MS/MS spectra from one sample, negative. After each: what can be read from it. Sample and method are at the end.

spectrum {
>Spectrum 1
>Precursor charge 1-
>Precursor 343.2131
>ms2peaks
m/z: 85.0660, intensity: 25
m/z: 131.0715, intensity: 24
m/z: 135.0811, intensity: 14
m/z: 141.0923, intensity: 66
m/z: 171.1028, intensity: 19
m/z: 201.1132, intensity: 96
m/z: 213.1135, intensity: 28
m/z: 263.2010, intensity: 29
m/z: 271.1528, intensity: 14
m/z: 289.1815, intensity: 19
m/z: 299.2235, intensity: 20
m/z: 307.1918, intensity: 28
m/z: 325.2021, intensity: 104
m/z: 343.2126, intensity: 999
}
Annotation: A weak lead: FA 18:2;O4, C18H32O6, [M-H]-. (p = 0.60). tR 627 s. CE 30.
Peak formulas, by exact mass: 85.0660: C5H9O- | 131.0715: C6H11O3- | 135.0811: C9H11O- | 141.0923: C8H13O2- | 171.1028: C9H15O3- | 201.1132: C10H17O4- | 213.1135: C11H17O4- | 263.2010: C17H27O2- loss of CH4O4 | 289.1815: C18H25O3- loss of 3 H2O | 299.2235: C17H31O4- loss of CO2 | 307.1918: C18H27O4- loss of 2 H2O | 325.2021: C18H29O5- loss of H2O | 343.2126: C18H31O6- (precursor)

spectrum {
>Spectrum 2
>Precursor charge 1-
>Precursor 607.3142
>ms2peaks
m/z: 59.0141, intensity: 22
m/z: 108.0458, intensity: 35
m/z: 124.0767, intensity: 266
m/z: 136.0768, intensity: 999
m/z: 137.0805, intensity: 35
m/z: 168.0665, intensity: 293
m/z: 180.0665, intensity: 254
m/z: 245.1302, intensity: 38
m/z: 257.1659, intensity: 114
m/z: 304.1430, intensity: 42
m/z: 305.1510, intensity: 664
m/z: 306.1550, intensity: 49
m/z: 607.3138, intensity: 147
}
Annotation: Ion C33H43N4O7-, likely [M-H]- of C33H44N4O7; structure open. Class: Tetrapyrroles and derivatives. (p = 0.86). tR 629 s. CE 30.
Peak formulas, by exact mass: 124.0767: C7H10NO- | 136.0768: C8H10NO- | 168.0665: C8H10NO3- | 180.0665: C9H10NO3- | 257.1659: C16H21N2O- | 305.1510: C16H21N2O4- | 607.3138: C33H43N4O7- (precursor)

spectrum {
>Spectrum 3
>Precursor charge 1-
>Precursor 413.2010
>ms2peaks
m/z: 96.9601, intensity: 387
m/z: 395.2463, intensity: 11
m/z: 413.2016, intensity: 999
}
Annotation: Best ion formula, uncertain: C21H33O6S-. This scan alone may not settle the call. (p = 0.69). tR 632 s. CE 30.
Peak formulas, by exact mass: 96.9601: HO4S- | 413.2016: C21H33O6S- (precursor)
Structure candidates for C21H34O6S [M-H]-, most likely first: 0.17 CC(=O)C1CCC2C3CCC4CC(O)(OS(=O)(=O)O)CCC4(C)C3CCC12C | 0.04 CC(O)C1(O)CCC2C3CC=C4CC(OS(=O)(=O)O)CCC4(C)C3CCC21C | 0.03 N-Palmitoyl Arginine, CC12CCC3C(CCC4CCCCC43C)C1CCC2=CC(O)(O)OS(=O)(=O)O | 0.03 5.alpha.-Pregnan-3.alpha.,17-diol-20-one 3-sulfate, CC(=O)C1(O)CCC2C3CCC4CC(OS(=O)(=O)O)CCC4(C)C3CCC21C | 0.73 none of these

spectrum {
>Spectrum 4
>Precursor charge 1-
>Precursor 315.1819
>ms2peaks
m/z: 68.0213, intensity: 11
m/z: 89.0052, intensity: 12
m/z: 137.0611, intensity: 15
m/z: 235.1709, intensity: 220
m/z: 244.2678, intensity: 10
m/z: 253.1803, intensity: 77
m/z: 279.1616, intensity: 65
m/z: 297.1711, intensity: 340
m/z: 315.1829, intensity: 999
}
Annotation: Probably FA 16:2;O4, C16H28O6, as [M-H]-. (p = 0.83). tR 639 s. CE 30.
Peak formulas, by exact mass: 137.0611: C8H9O2- | 235.1709: C15H23O2- loss of CH4O4 | 253.1803: C15H25O3- loss of CH2O3 | 297.1711: C16H25O5- loss of H2O | 315.1829: C16H27O6- (precursor)

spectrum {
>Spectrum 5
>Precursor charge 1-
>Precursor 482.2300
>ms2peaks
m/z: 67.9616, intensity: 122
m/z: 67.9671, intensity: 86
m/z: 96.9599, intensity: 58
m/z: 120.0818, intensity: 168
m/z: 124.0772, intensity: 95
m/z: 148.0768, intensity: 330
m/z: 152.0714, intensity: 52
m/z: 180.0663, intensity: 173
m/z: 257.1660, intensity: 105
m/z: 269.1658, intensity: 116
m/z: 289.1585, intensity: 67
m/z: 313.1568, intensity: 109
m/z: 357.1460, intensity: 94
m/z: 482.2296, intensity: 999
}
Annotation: Best ion formula, uncertain: C26H32N3O6-. (p = 0.58). tR 639 s. CE 30.
Peak formulas, by exact mass: 120.0818: C8H10N- | 124.0772: C7H10NO- | 148.0768: C9H10NO- | 152.0714: C8H10NO2- | 180.0663: C9H10NO3- | 257.1660: C16H21N2O- | 269.1658: C17H21N2O- | 313.1568: C18H21N2O3- | 357.1460: C19H21N2O5- | 482.2296: C26H32N3O6- (precursor)

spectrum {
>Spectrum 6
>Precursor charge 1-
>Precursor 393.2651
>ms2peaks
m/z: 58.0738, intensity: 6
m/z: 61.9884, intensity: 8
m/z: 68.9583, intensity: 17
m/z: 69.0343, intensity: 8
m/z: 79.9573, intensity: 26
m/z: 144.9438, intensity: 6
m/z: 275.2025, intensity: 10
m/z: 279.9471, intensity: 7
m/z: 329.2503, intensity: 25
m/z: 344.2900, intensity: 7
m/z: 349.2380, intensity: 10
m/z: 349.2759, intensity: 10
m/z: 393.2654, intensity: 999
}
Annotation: Best ion formula, uncertain: C23H37O5-. tR 641 s. CE 30.

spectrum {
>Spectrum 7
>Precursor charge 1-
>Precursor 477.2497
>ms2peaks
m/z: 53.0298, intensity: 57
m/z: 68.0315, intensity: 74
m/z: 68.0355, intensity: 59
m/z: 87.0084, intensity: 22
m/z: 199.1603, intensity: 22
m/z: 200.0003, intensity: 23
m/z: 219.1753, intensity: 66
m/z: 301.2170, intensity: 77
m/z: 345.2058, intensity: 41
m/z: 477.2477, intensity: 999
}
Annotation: Best ion formula, uncertain: C26H37O8-. tR 642 s. CE 30.

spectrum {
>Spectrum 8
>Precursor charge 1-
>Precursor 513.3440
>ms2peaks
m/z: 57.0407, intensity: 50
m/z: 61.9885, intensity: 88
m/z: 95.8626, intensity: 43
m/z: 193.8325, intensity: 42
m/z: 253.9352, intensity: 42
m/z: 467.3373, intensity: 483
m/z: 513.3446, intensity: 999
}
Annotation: Best ion formula, uncertain: C28H49O8-. (p = 0.81). tR 643 s. CE 30.
Peak formulas, by exact mass: 467.3373: C27H47O6- loss of CH2O2 | 513.3446: C28H49O8- (precursor)

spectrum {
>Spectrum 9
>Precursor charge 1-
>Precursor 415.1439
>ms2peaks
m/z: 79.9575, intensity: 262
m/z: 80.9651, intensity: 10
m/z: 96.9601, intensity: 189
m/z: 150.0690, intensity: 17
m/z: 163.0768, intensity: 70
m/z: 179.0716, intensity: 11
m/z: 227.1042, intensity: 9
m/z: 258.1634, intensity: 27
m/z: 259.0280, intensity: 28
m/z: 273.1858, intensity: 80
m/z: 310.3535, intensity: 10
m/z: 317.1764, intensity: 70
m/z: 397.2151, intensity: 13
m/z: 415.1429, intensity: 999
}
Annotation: Formula candidates: C19H27O8S- (80% of fragment height). The first would be C19H28O8S as [M-H]-. Assuming C19H27O8S-: peaks explained: 317.1764 C19H25O4-, 273.1858 C18H25O2-, 259.0280 C10H11O6S-, 179.0716 C10H11O3-, 163.0768 C10H11O2-, 96.9601 HO4S-. tR 649 s. CE 30.

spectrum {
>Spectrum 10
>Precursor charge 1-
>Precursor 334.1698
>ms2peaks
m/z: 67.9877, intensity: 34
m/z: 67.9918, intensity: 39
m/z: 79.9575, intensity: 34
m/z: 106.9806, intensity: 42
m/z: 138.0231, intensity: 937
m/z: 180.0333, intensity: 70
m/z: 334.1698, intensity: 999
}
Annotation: Formula candidates: C15H28NO5S- (82% of fragment height); C17H25N3O2P- (73% of fragment height). The first would be C15H29NO5S as [M-H]-. Assuming C15H28NO5S-: assigned ions: 180.0333 C5H10NO4S-, 138.0231 C3H8NO3S-, 106.9806 C2H3O3S-. tR 654 s. CE 30.

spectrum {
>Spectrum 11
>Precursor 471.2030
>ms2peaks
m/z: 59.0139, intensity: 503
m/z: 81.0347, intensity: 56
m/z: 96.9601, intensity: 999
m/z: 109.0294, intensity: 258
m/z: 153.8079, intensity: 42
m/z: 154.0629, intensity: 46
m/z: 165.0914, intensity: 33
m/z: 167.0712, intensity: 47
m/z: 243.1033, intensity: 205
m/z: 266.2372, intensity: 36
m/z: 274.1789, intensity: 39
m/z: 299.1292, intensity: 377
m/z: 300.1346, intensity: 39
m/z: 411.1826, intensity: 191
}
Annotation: No annotation. The spectrum may be mixed. tR 654 s. CE 30.

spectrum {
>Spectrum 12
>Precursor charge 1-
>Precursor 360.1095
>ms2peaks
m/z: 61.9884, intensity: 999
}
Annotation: Best ion formula, uncertain: C18H18NO7-. (p = 0.61). tR 656 s. CE 30.

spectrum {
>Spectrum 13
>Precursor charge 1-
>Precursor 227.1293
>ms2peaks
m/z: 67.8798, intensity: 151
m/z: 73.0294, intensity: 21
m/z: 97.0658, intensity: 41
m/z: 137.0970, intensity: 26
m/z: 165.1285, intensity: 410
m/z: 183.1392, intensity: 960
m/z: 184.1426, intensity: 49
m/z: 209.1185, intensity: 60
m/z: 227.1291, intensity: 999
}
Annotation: Ion C12H19O4-, likely [M-H]- of C12H20O4; structure open. Class: Fatty Acyls. (p = 0.98). tR 657 s. CE 30.
Peak formulas, by exact mass: 97.0658: C6H9O- | 165.1285: C11H17O- loss of CH2O3 | 183.1392: C11H19O2- loss of CO2 | 209.1185: C12H17O3- loss of H2O | 227.1291: C12H19O4- (precursor)

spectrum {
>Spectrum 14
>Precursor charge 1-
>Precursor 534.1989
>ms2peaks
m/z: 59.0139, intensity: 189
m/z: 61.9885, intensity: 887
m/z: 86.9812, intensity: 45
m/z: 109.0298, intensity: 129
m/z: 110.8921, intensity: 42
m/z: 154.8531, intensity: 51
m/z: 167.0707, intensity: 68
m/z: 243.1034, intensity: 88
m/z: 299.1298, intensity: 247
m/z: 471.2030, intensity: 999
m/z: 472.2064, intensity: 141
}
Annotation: Best ion formula, uncertain: C26H32NO11-. (p = 0.51). tR 657 s. CE 30.
Peak formulas, by exact mass: 59.0139: C2H3O2- | 109.0298: C6H5O2- | 167.0707: C9H11O3- | 243.1034: C15H15O3- | 299.1298: C18H19O4-

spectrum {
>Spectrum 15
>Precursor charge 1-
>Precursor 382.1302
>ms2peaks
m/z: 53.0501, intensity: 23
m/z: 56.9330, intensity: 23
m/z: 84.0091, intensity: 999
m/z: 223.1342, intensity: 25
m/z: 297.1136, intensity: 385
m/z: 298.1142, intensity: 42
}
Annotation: Best ion formula, uncertain: C21H20NO6-. (p = 0.73). tR 657 s. CE 30.
Peak formulas, by exact mass: 84.0091: C3H2NO2- | 297.1136: C18H17O4- loss of C3H3NO2

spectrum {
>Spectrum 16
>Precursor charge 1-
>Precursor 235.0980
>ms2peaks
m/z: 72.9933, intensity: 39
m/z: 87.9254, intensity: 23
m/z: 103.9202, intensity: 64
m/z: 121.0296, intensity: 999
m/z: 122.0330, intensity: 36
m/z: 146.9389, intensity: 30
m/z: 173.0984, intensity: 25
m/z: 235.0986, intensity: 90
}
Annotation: Formula candidates: C13H15O4- (47% of fragment height). The first would be C13H16O4 as [M-H]-. tR 658 s. CE 30.

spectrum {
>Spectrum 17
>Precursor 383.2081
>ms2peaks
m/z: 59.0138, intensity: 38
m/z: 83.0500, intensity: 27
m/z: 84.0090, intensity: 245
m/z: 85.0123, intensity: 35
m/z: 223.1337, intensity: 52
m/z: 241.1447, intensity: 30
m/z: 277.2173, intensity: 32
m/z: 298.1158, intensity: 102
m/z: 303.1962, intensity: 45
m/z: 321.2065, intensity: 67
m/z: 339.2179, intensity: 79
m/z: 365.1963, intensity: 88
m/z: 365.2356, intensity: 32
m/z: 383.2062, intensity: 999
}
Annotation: Best ion formula, uncertain: C20H31O7-. (p = 0.68). tR 659 s. CE 30.
Peak formulas, by exact mass: 59.0138: C2H3O2- | 83.0500: C5H7O- | 223.1337: C13H19O3- | 241.1447: C13H21O4- | 277.2173: C18H29O2- | 303.1962: C19H27O3- loss of CH4O4 | 321.2065: C19H29O4- loss of CH2O3 | 339.2179: C19H31O5- loss of CO2 | 365.1963: C20H29O6- loss of H2O | 383.2062: C20H31O7- (precursor)

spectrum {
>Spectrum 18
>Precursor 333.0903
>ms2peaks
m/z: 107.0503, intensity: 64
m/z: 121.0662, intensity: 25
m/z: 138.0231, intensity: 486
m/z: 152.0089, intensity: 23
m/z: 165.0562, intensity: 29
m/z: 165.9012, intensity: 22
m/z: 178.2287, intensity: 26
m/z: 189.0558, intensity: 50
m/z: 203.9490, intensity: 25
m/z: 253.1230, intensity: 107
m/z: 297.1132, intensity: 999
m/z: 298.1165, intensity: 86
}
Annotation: [M+Cl]- of C18H18O4, probably Enterolactone, O=C1OCC(Cc2cccc(O)c2)C1Cc1cccc(O)c1. (p = 0.71). tR 660 s. CE 30.
Peak formulas, by exact mass: 107.0503: C7H7O- from *Cc1cccc(O)c1 | 189.0558: C11H9O3- | 253.1230: C17H17O2- loss of CHClO2 | 297.1132: C18H17O4- loss of HCl
Structure candidates for C18H18O4 [M+Cl]-, most likely first: 0.71 Enterolactone, O=C1OCC(Cc2cccc(O)c2)C1Cc1cccc(O)c1 | 0.04 Cc1ccc(O)c(C(=O)CCC(=O)c2cc(C)ccc2O)c1 | 0.03 Hofmeisterin II, Cc1ccc(C(=O)CCC(=O)c2ccc(C)cc2O)c(O)c1 | 0.22 none of these

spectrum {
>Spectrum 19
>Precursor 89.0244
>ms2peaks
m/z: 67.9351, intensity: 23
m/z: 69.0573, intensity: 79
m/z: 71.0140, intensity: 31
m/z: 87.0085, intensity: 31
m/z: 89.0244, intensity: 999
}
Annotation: The ion is C3H5O3-. tR 662 s. CE 30.

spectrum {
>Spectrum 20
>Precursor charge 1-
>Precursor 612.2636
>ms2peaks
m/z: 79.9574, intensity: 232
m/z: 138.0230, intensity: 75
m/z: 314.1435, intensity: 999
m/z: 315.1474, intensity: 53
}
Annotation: Formula candidates: C33H42NO8S- (91% of fragment height). The first would be C33H43NO8S as [M-H]-. Assuming C33H42NO8S-: fragment formulas: 314.1435 C15H24NO4S-, 138.0230 C3H8NO3S-. tR 663 s. CE 30.

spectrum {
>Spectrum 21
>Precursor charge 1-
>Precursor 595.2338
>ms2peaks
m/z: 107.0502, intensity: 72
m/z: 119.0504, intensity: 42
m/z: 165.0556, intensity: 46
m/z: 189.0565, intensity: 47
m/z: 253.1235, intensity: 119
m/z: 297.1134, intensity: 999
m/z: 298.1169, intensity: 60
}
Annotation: Best ion formula, uncertain: C36H35O8-. (p = 0.83). tR 663 s. CE 30.
Peak formulas, by exact mass: 107.0502: C7H7O- | 119.0504: C8H7O- | 165.0556: C9H9O3- | 189.0565: C11H9O3- | 253.1235: C17H17O2- | 297.1134: C18H17O4-

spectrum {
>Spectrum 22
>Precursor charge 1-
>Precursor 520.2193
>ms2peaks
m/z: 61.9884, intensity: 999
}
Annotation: Formula candidates: C26H34NO10- (57% of fragment height). tR 669 s. CE 30.

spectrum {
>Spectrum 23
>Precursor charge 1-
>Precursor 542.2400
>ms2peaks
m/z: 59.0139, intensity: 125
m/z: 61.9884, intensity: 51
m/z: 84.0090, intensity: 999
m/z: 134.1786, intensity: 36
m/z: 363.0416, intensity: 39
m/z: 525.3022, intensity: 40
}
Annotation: Formula candidates: C29H36NO9- (73% of fragment height). The first would be C29H37NO9 as [M-H]-. Assuming C29H36NO9-: fragment formulas: 84.0090 C3H2NO2-, 59.0139 C2H3O2-. tR 670 s. CE 30.

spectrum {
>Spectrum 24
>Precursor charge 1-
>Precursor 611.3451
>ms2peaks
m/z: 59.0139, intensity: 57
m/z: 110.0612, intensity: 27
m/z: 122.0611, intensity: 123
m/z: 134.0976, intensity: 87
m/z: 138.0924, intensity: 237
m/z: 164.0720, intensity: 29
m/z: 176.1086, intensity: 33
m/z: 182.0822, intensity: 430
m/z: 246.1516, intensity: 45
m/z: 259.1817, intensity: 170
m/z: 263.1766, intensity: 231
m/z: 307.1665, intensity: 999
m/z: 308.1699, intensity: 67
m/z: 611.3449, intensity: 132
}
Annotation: Formula candidates: C33H47N4O7- (92% of fragment height). tR 671 s. CE 30.

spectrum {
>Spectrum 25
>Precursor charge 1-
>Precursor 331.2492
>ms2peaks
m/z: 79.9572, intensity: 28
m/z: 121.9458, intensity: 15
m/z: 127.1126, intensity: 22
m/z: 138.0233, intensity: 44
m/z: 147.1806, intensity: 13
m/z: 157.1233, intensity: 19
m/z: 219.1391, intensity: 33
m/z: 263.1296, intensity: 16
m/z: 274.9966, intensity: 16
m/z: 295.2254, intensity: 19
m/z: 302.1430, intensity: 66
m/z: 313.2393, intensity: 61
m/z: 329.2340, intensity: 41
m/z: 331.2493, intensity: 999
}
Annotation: The ion is C18H35O5-. tR 671 s. CE 30.

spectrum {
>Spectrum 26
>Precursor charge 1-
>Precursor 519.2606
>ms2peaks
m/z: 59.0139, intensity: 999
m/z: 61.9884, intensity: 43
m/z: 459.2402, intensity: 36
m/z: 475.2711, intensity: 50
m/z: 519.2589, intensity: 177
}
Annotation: Ion C28H39O9-, likely [M-H]- of C28H40O9; structure open. (p = 0.71). tR 676 s. CE 30.
Peak formulas, by exact mass: 59.0139: C2H3O2- | 475.2711: C27H39O7- loss of CO2 | 519.2589: C28H39O9- (precursor)

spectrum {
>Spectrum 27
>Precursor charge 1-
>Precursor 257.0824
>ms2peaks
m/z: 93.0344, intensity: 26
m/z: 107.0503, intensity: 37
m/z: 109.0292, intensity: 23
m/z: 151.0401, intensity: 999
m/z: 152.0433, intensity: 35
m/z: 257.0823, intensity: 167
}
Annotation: [M-H]- of C15H14O4, probably Davidigenin, O=C(CCc1ccc(O)cc1)c1ccc(O)cc1O. Class: Linear 1,3-diarylpropanoids. (p = 0.72). tR 677 s. CE 30.
Peak formulas, by exact mass: 151.0401: C8H7O3- from *CC(=O)c1ccc(O)cc1O | 257.0823: C15H13O4- (precursor)
Structure candidates for C15H14O4 [M-H]-, most likely first: 0.72 Davidigenin, O=C(CCc1ccc(O)cc1)c1ccc(O)cc1O | 0.28 none of these

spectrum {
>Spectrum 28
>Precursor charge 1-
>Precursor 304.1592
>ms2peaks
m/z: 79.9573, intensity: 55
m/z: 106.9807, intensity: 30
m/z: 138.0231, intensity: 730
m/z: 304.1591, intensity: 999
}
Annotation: Best ion formula, uncertain: C14H26NO4S-. (p = 0.84). tR 678 s. CE 30.
Peak formulas, by exact mass: 106.9807: C2H3O3S- | 138.0231: C3H8NO3S- | 304.1591: C14H26NO4S- (precursor)
Structure candidates for C14H27NO4S [M-H]-, most likely first: 0.26 2-[methyl-[(E)-undec-2-enoyl]amino]ethanesulfonic acid, CCCCCCCCC=CC(=O)N(C)CCS(=O)(=O)O | 0.06 2-[methyl(undec-10-enoyl)amino]ethanesulfonic acid, C=CCCCCCCCCC(=O)N(C)CCS(=O)(=O)O | 0.68 none of these

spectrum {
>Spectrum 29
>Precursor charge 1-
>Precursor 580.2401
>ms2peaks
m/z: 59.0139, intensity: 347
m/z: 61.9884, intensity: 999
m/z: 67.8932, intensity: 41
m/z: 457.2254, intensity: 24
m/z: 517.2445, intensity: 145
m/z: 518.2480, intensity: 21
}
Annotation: Formula candidates: C28H38NO12- (87% of fragment height). tR 679 s. CE 30.

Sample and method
Acquired on: Thermo Scientific Q Exactive Plus
Repository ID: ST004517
